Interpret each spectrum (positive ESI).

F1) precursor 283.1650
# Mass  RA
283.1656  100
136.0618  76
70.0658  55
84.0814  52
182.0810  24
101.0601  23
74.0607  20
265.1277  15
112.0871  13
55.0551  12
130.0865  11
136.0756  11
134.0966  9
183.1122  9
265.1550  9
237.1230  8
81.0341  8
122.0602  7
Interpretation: Losses from the precursor: H2O to 265.1550, C2H6O to 237.1230. By mass alone: 136.0756 C8H10NO+, 136.0618 C5H6N5+, 134.0966 C9H12N+, 130.0865 C6H12NO2+, 122.0602 C7H8NO+, 112.0871 C5H10N3+, 101.0601 C5H9O2+, 84.0814 C5H10N+, 81.0341 C5H5O+, 74.0607 C3H8NO+, 70.0658 C4H8N+. Commonly read as 136.0618 (protonated adenine), 84.0814 (lysine or pipecolate immonium), 70.0658 (proline immonium), though other structures fit. No formula scored well. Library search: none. RT 0.4 min.

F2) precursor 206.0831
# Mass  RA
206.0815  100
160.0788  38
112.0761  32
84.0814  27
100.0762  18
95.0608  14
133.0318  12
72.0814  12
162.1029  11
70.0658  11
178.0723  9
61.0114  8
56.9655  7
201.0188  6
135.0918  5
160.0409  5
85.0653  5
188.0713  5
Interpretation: Losses from the precursor: CH2O2 to 160.0788, C2H6O to 160.0409. By mass alone: 112.0761 C6H10NO+, 100.0762 C5H10NO+, 85.0653 C5H9O+, 84.0814 C5H10N+, 70.0658 C4H8N+. Commonly read as 84.0814 (lysine or pipecolate immonium), 70.0658 (proline immonium), though other structures fit. No formula scored well. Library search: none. RT 0.5 min.

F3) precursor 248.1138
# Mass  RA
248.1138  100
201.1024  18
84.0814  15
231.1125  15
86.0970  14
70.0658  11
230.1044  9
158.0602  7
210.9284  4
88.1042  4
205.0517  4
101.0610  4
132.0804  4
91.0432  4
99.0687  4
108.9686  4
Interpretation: Losses from the precursor: H2O to 230.1044. By mass alone: 86.0970 C5H12N+, 84.0814 C5H10N+, 70.0658 C4H8N+. Commonly read as 86.0970 (leucine or isoleucine immonium), 84.0814 (lysine or pipecolate immonium), 70.0658 (proline immonium), though other structures fit. No formula scored well. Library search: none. RT 0.8 min.

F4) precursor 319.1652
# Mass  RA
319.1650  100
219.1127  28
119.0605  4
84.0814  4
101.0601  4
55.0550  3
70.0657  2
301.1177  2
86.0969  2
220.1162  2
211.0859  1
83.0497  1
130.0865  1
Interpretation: Tentative composition C17H23N2O4+. Estimated probability 0.50. RT 2.1 min.
Candidates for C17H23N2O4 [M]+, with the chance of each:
  0.15 O=C(O)CCCCn1c[n+](CCCCC(=O)O)c2ccccc21 (in silico)
  0.85 other
Peaks:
  55.0550 C4H7+
  70.0657 C4H8N+
  83.0497 C5H7O+
  84.0814 C5H10N+
  86.0969 C5H12N+
  101.0601 C5H9O2+
  119.0605 C7H7N2+
  130.0865 C6H12NO2+
  219.1127 C12H15N2O2+
  319.1650 C17H23N2O4+ (precursor)

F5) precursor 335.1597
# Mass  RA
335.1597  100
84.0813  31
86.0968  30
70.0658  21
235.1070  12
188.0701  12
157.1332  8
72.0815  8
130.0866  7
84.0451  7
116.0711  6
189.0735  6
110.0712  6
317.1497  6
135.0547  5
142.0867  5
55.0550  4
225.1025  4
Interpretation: Tentative composition C17H23N2O5+. Estimated probability 0.80. RT 2.2 min.
Peaks:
  55.0550 C4H7+
  70.0658 C4H8N+
  72.0815 C4H10N+
  84.0451 C4H6NO+
  84.0813 C5H10N+
  86.0968 C5H12N+
  116.0711 C5H10NO2+
  130.0866 C6H12NO2+
  135.0547 C7H7N2O+
  142.0867 C7H12NO2+
  157.1332 C8H17N2O+
  188.0701 C11H10NO2+
  225.1025 C14H13N2O+
  317.1497 C17H21N2O4+ (loss of H2O)
  335.1597 C17H23N2O5+ (precursor)

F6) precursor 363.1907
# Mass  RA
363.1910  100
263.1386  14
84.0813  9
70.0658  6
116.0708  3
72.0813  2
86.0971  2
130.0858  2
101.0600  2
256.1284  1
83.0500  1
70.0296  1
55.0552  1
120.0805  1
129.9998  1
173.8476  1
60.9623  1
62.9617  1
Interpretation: Ranked ion formulas (unconfirmed): C19H27N2O5+ (59% of fragment height). If right, neutral C19H26N2O5, [M+H]+. Under C19H27N2O5+: peaks explained: 263.1386 C14H19N2O3+, 130.0858 C6H12NO2+, 120.0805 C8H10N+, 116.0708 C5H10NO2+, 101.0600 C5H9O2+, 86.0971 C5H12N+, 84.0813 C5H10N+, 83.0500 C5H7O+, 72.0813 C4H10N+, 70.0658 C4H8N+, 70.0296 C3H4NO+, 55.0552 C4H7+. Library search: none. RT 2.2 min.

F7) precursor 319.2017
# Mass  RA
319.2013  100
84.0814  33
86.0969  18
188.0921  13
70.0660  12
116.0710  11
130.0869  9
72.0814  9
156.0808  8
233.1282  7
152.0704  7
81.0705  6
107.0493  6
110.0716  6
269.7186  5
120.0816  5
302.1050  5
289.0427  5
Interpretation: By mass alone: 156.0808 C11H10N+, 130.0869 C6H12NO2+, 120.0816 C8H10N+, 116.0710 C5H10NO2+, 110.0716 C5H8N3+, 107.0493 C7H7O+, 86.0969 C5H12N+, 84.0814 C5H10N+, 81.0705 C6H9+, 72.0814 C4H10N+. Commonly read as 120.0816 (phenylalanine immonium), 110.0716 (histidine immonium), 86.0969 (leucine or isoleucine immonium), though other structures fit. No formula scored well. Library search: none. RT 2.6 min.

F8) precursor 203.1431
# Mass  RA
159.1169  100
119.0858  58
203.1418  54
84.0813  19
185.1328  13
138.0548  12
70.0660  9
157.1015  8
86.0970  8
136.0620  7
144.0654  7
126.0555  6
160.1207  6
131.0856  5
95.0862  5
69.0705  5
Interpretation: Losses from the precursor: H2O to 185.1328. By mass alone: 159.1169 C12H15+, 157.1015 C12H13+, 131.0856 C10H11+, 119.0858 C9H11+, 95.0862 C7H11+, 69.0705 C5H9+. No formula scored well. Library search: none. RT 3.0 min.

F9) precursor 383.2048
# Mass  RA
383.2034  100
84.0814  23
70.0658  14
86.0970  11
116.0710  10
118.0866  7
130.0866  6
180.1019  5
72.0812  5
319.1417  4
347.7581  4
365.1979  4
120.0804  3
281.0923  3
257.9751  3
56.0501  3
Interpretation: By mass alone: 130.0866 C6H12NO2+, 120.0804 C8H10N+, 118.0866 C5H12NO2+, 116.0710 C5H10NO2+, 86.0970 C5H12N+, 84.0814 C5H10N+, 72.0812 C4H10N+, 70.0658 C4H8N+, 56.0501 C3H6N+. Commonly read as 120.0804 (phenylalanine immonium), 86.0970 (leucine or isoleucine immonium), 84.0814 (lysine or pipecolate immonium), though other structures fit. Ranked ion formulas (unconfirmed): C14H32N4O6P+ (80% of fragment height). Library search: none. RT 3.0 min.

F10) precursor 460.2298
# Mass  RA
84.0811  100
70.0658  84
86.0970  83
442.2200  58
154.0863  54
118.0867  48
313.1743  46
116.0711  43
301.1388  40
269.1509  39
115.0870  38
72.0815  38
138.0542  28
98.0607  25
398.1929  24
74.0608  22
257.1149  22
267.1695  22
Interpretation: Losses from the precursor: H2O to 442.2200. By mass alone: 154.0863 C8H12NO2+, 118.0867 C5H12NO2+, 116.0711 C5H10NO2+, 115.0870 C5H11N2O+, 98.0607 C5H8NO+, 86.0970 C5H12N+, 84.0811 C5H10N+, 72.0815 C4H10N+, 70.0658 C4H8N+. Commonly read as 86.0970 (leucine or isoleucine immonium), 84.0811 (lysine or pipecolate immonium), 70.0658 (proline immonium), though other structures fit. Ranked ion formulas (unconfirmed): C21H30N7O5+ (89% of fragment height). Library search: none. RT 3.0 min.

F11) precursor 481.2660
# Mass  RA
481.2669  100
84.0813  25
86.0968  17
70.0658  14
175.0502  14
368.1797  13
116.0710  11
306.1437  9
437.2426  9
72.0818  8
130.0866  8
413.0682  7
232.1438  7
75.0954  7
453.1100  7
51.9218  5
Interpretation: By mass alone: 130.0866 C6H12NO2+, 116.0710 C5H10NO2+, 86.0968 C5H12N+, 84.0813 C5H10N+, 70.0658 C4H8N+. Commonly read as 86.0968 (leucine or isoleucine immonium), 84.0813 (lysine or pipecolate immonium), 70.0658 (proline immonium), though other structures fit. No formula scored well. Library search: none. RT 3.1 min.

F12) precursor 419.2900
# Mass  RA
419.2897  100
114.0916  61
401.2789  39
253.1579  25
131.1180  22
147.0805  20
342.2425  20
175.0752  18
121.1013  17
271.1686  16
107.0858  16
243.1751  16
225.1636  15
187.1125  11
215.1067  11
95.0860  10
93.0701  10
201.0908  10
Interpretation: C24H39N2O4+; most likely C24H38N2O4 as [M+H]+. No structure assigned. Estimated probability 0.78. RT 4.0 min.
Peaks:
  93.0701 C7H9+
  95.0860 C7H11+
  107.0858 C8H11+
  114.0916 C6H12NO+
  121.1013 C9H13+
  131.1180 C6H15N2O+
  147.0805 C10H11O+
  175.0752 C11H11O2+
  187.1125 C13H15O+
  201.0908 C13H13O2+
  215.1067 C14H15O2+
  225.1636 C17H21+
  243.1751 C17H23O+
  342.2425 C22H32NO2+ (loss of C2H7NO2)
  419.2897 C24H39N2O4+ (precursor)

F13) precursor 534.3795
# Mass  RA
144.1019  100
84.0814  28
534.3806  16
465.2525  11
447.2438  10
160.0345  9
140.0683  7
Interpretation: By mass alone: 144.1019 C7H14NO2+, 84.0814 C5H10N+. Commonly read as 84.0814 (lysine or pipecolate immonium), though other structures fit. No formula scored well. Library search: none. RT 4.5 min.

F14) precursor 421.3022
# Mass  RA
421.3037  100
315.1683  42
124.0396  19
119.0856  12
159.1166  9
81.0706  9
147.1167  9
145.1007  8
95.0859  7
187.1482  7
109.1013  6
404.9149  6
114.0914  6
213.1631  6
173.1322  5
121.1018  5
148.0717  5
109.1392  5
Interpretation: C22H42N2NaO4+; most likely C22H42N2O4 as [M+Na]+. No structure assigned. Another ion of the same compound would help confirm this. Estimated probability 0.79. RT 4.6 min.
Peaks:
  81.0706 C6H9+
  95.0859 C7H11+
  109.1013 C8H13+
  114.0914 C6H12NO+
  119.0856 C9H11+
  121.1018 C9H13+
  124.0396 C6H6NO2+
  145.1007 C11H13+
  147.1167 C11H15+
  159.1166 C12H15+
  173.1322 C13H17+
  187.1482 C14H19+
  421.3037 C22H42N2NaO4+ (precursor)

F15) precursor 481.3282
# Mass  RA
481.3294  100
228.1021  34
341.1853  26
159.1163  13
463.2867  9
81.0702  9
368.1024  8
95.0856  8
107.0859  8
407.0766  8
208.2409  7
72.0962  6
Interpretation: Composition C29H46NaO4+; not identified further. Another ion of the same compound would help confirm this. RT 5.2 min.

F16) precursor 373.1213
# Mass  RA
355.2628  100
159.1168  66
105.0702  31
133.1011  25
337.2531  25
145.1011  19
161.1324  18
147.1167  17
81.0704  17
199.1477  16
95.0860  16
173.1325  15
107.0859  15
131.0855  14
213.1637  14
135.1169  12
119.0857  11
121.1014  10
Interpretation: By mass alone: 173.1325 C13H17+, 161.1324 C12H17+, 159.1168 C12H15+, 147.1167 C11H15+, 145.1011 C11H13+, 135.1169 C10H15+, 133.1011 C10H13+, 131.0855 C10H11+, 121.1014 C9H13+, 119.0857 C9H11+, 107.0859 C8H11+, 105.0702 C8H9+, 95.0860 C7H11+, 81.0704 C6H9+. No formula scored well. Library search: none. RT 5.3 min.

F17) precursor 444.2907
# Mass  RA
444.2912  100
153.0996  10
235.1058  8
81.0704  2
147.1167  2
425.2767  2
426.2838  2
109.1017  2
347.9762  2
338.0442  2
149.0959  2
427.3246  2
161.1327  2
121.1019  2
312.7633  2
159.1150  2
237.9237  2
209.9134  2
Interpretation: By mass alone: 161.1327 C12H17+, 147.1167 C11H15+, 121.1019 C9H13+, 109.1017 C8H13+, 81.0704 C6H9+. No formula scored well. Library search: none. RT 5.4 min.

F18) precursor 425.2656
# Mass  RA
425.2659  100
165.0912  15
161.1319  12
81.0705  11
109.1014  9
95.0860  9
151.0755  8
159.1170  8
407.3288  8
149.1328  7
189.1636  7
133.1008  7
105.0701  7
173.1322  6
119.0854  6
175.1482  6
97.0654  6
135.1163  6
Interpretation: C25H38NaO4+; most likely C25H38O4 as [M+Na]+. No structure assigned. Likely class: Steroids and steroid derivatives. Another ion of the same compound would help confirm this. Estimated probability 0.80. RT 6.5 min.
Peaks:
  81.0705 C6H9+
  95.0860 C7H11+
  97.0654 C6H9O+
  105.0701 C8H9+
  109.1014 C8H13+
  119.0854 C9H11+
  133.1008 C10H13+
  135.1163 C10H15+
  149.1328 C11H17+
  151.0755 C9H11O2+
  159.1170 C12H15+
  161.1319 C12H17+
  165.0912 C10H13O2+
  173.1322 C13H17+
  175.1482 C13H19+
  189.1636 C14H21+
  425.2659 C25H38NaO4+ (precursor)

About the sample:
Organism or sample type: Rattus norvegicus
Mass spectrometer: Q Exactive
Preparation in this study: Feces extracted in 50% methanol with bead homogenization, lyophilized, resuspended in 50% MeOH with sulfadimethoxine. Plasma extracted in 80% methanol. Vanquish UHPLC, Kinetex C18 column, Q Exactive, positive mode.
Strain: Sprague Dawley
Treatment: prebiotic diet (GOS and polydextrose)
Latitude and longitude as deposited: 42.06 N, 87.67 W
Material: feces
Time: time point 1
Extract: methanol-water methanol-water (1:1)
Method: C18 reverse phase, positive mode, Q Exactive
Study: ONR Primary - Stool and Plasma
